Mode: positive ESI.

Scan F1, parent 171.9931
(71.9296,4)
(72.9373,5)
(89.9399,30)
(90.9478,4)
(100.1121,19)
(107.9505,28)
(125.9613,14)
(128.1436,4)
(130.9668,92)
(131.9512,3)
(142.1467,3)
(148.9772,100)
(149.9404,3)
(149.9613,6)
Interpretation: Likely inorganic or metal-containing ion. RT = 0.1 min

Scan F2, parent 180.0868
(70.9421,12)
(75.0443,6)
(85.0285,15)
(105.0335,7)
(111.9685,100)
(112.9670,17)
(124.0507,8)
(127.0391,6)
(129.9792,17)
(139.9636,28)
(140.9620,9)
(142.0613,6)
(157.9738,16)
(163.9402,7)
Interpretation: Ion formula C6H14NO5+; adduct and structure open. This scan alone may not settle the call. Some main peaks are unassigned, so the spectrum may be mixed. RT = 0.1 min

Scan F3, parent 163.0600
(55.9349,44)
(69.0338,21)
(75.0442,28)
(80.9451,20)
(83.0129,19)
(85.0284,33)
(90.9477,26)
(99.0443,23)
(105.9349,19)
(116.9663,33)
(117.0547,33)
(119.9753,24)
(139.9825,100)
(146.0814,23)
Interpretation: Ion formula C6H11O5+; adduct and structure open. Some main peaks are unassigned, so the spectrum may be mixed. RT = 0.1 min

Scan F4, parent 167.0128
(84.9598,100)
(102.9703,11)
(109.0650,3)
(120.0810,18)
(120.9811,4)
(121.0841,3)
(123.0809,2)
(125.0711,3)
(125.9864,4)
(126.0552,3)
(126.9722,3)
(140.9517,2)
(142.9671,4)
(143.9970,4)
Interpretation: Probably not a sample metabolite as such: calcium adduct ion, CaC5H7N2O2+. RT = 0.1 min

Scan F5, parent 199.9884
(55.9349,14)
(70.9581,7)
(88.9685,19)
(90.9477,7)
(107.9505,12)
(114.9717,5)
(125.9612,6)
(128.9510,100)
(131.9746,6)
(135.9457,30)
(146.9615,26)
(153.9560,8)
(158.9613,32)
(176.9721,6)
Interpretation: Likely inorganic or metal-containing ion. RT = 0.1 min

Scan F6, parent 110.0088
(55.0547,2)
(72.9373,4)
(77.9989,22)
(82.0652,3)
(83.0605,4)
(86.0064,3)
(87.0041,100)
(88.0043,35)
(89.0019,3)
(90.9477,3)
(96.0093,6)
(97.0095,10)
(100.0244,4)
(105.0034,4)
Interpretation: Probably not a sample metabolite as such: magnesium adduct ion, MgC3H4NO2+. RT = 0.1 min

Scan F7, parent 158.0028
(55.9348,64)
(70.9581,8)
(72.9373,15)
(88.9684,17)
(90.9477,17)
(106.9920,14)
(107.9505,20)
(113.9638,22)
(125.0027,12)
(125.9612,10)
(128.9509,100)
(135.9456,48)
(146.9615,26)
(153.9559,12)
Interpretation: Likely inorganic or metal-containing ion. RT = 0.1 min

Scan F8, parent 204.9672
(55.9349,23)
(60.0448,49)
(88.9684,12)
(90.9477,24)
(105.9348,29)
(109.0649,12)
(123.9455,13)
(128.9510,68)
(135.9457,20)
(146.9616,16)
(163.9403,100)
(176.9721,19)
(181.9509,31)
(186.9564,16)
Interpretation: Likely inorganic or metal-containing ion. RT = 0.1 min

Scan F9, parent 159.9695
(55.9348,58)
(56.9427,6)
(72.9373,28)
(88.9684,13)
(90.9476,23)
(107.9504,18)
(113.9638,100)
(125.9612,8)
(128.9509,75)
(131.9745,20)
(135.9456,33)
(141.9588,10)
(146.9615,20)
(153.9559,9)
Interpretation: Likely inorganic or metal-containing ion. RT = 0.1 min

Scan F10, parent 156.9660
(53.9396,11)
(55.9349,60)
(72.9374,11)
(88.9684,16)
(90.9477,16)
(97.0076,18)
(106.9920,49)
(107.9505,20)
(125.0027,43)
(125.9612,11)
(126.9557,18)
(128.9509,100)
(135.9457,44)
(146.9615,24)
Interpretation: Likely inorganic or metal-containing ion. RT = 0.2 min

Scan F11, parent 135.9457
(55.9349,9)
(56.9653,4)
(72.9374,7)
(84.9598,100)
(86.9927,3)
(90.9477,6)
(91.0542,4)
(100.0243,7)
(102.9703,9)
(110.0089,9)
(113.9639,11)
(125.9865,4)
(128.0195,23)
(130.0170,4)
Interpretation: Likely inorganic or metal-containing ion. This scan alone may not settle the call. RT = 0.2 min

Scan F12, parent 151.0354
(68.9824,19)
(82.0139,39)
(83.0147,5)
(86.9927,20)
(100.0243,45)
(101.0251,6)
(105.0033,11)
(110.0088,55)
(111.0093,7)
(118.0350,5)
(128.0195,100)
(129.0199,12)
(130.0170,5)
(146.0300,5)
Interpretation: Probably not a sample metabolite as such: magnesium adduct ion, MgC5H7N2O2+. RT = 0.2 min

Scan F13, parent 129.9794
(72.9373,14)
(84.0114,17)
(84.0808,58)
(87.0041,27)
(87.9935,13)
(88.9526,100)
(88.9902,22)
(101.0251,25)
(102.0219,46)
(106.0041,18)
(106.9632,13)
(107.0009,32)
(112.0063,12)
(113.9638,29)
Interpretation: Probably not a sample metabolite as such: nickel adduct ion, NiC3H6NO+. RT = 0.2 min

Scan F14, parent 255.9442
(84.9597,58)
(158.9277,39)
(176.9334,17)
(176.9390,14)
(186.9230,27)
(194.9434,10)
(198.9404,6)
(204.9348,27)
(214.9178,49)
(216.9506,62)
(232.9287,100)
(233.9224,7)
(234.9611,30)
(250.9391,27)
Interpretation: Likely inorganic or metal-containing ion. RT = 0.2 min

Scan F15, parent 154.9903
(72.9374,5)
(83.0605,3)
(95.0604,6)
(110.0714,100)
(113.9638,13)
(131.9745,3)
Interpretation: Likely inorganic or metal-containing ion. RT = 0.2 min

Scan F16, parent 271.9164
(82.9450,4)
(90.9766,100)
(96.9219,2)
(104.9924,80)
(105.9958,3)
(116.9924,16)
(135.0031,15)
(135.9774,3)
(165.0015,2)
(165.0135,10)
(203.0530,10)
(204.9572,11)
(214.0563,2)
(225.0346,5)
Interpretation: Likely inorganic or metal-containing ion. This scan alone may not settle the call. RT = 0.2 min

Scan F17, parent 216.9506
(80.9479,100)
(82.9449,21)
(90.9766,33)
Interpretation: Likely inorganic or metal-containing ion. RT = 0.2 min

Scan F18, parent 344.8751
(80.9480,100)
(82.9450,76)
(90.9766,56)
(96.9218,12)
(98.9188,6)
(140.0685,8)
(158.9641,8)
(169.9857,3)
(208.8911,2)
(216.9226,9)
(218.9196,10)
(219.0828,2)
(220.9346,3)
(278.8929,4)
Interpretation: Likely inorganic or metal-containing ion. RT = 0.2 min

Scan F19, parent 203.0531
(60.0812,18)
(82.9450,2)
(85.0285,100) <C4H5O2+ loss of C2H7NaO4>
(144.1021,4)
(145.0497,14) <C6H9O4+ loss of H3NaO2>
(203.0530,52) <C6H12NaO6+ precursor>
Interpretation: Tentative composition C6H12NaO6+. RT = 0.3 min

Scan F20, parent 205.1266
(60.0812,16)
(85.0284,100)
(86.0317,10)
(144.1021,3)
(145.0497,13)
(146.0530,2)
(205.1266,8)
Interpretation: Ion formula C9H18NO4+; adduct and structure open. Likely class: Carboxylic acids and derivatives. The selected precursor is its M+1 isotope peak. RT = 0.3 min

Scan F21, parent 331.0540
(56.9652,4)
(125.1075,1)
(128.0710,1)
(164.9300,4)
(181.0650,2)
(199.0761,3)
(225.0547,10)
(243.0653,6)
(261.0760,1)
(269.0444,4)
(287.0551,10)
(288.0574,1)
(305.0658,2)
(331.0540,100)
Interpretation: Tentative composition C10H16KN2O8+. This ion alone may not settle the call. RT = 0.3 min

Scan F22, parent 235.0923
(56.0499,24) <C3H6N+ loss of C5H9NO6>
(86.0601,3)
(88.0393,3)
(102.0550,100) <C4H8NO2+ from *CCNCC(=O)O>
(103.0583,5)
(114.0551,3)
(132.0658,31) <C5H10NO3+ loss of C3H5NO3>
(132.9875,7) <C2HN2O5+ loss of C6H14O>
(143.0817,3)
(160.0604,37) <C6H10NO4+ from *CCN(CC(=O)O)CC(=O)O>
(161.0637,3)
(189.0873,21) <C7H13N2O4+ loss of CH2O2>
(217.0819,15) <C8H13N2O5+ loss of H2O>
(235.0924,28) <C8H15N2O6+ precursor>
Interpretation: Likely Ethylenediaminetriacetic acid, O=C(O)CNCCN(CC(=O)O)CC(=O)O (C8H14N2O6, [M+H]+). Likely class: Carboxylic acids and derivatives. RT = 0.3 min.
Candidates for C8H14N2O6 [M+H]+, with the chance of each: 71% Ethylenediaminetriacetic acid, O=C(O)CNCCN(CC(=O)O)CC(=O)O; 29% not listed

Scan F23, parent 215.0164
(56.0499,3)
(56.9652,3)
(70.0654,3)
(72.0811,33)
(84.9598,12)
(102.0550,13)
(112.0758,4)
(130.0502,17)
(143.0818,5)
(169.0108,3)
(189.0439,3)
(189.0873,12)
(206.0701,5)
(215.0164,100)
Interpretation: Tentative composition C6H8NaO7+. RT = 0.4 min

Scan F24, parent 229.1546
(58.0656,2) <C3H8N+ loss of C8H13NO3>
(60.0812,4) <C3H10N+ protonated trimethylamine>
(70.0654,7) <C4H8N+ pyrrolinium (proline/pyrrolidine immonium)>
(85.0285,1)
(114.0551,1) <C5H8NO2+ loss of C6H13NO>
(124.0759,1) <C7H10NO+ loss of C4H11NO2>
(142.0865,14) <C7H12NO2+ loss of C4H9NO>
(143.0898,1)
(170.0812,1) <C8H12NO3+ loss of C3H9N>
(229.1546,100) <C11H21N2O3+ precursor>
Interpretation: Likely Tmap, CC(C(=O)N1CCCC1C(=O)[O-])[N+](C)(C)C (C11H21N2O3, [M]+). Likely class: Carboxylic acids and derivatives. RT = 0.4 min.
Candidates for C11H20N2O3 [M]+, with the chance of each: 71% Tmap, CC(C(=O)N1CCCC1C(=O)[O-])[N+](C)(C)C; 29% not listed

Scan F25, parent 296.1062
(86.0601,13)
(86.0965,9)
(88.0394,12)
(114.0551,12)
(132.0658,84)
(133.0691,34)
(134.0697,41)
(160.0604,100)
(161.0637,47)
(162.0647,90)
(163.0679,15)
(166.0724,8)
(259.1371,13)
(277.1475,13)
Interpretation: Low-mass fragments fit 166.0724 C6H8N5O+, 132.0658 C5H10NO3+, 114.0551 C5H8NO2+, 88.0394 C3H6NO2+, 86.0965 C5H12N+, 86.0601 C4H8NO+. RT = 0.4 min

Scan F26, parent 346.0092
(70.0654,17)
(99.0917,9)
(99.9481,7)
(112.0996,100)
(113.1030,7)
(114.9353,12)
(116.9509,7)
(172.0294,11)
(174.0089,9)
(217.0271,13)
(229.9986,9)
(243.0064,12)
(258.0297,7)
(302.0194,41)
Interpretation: Mass differences fit CO2 to 302.0194. Low-mass fragments fit 99.0917 C5H11N2+, 70.0654 C4H8N+. Possible markers: 70.0654 (proline immonium). RT = 0.4 min

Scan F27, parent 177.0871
(56.0500,28) <C3H6N+ loss of C3H7NO4>
(80.0496,3)
(102.0550,100) <C4H8NO2+ loss of C2H5NO2>
(103.0584,5)
(130.0502,2)
(131.0818,8) <C5H11N2O2+ loss of CH2O2>
(132.0658,4)
(154.9418,2)
(159.0764,6) <C6H11N2O3+ loss of H2O>
(160.0608,6) <C6H10NO4+ loss of NH3>
(160.0756,38)
(161.0790,5)
(172.9525,4)
(177.0872,10) <C6H13N2O4+ precursor>
Interpretation: [M+H]+ of C6H12N2O4; best candidate, uncertain: Ethylenediaminediacetic acid, O=C(O)CNCCNCC(=O)O. Likely class: Carboxylic acids and derivatives. RT = 0.4 min.
Candidates for C6H12N2O4 [M+H]+, with the chance of each: 61% Ethylenediaminediacetic acid, O=C(O)CNCCNCC(=O)O; 11% 2-[2-aminoethyl(carboxymethyl)amino]acetic acid, NCCN(CC(=O)O)CC(=O)O; 28% not listed

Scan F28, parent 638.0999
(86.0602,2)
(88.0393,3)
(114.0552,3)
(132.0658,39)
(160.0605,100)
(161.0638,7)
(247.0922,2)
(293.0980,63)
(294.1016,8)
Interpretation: Low-mass fragments fit 160.0605 C6H10NO4+, 132.0658 C5H10NO3+. RT = 0.4 min

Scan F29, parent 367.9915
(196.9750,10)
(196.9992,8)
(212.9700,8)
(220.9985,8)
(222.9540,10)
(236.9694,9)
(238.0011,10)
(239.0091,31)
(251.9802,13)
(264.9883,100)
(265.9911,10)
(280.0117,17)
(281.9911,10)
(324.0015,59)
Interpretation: Likely metal adduct ion. RT = 0.4 min

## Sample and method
Species: Homo sapiens
Acquired on: Q Exactive
Study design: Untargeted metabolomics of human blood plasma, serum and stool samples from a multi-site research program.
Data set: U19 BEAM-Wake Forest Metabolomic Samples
